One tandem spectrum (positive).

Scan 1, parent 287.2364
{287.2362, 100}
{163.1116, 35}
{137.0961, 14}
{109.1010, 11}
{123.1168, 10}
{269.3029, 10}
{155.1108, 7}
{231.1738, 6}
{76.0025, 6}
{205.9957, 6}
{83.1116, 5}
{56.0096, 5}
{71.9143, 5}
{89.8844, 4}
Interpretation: Tentative composition C20H31O+. Observed at 14.6 min.
Possible structures for C20H30O [M+H]+ (probability): C=CC1(C)CCC2=C(CC(=O)C3C(C)(C)CCCC23C)C1, p=10%; CC12CC3C4(CCC5C(C)(C)CCCC5(C)C34C1)CC2=O, p=9%; other, p=81%
Peak formulas, by exact mass: 287.2362 C20H31O+ precursor; 231.1738 C16H23O+ (C4H8 lost); 163.1116 C11H15O+; 137.0961 C9H13O+; 123.1168 C9H15+; 109.1010 C8H13+

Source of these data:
Organism: Bacteroides thetaiotaomicron
Method: positive mode, data-dependent MS2
Genotype: wild type
Strain: VPI-5482
Treatment: alkyne palmitic acid
Study: Labeled B. thetaiotaomicron sphingolipids and host systems
Tags: Metabolomics, Microbiome
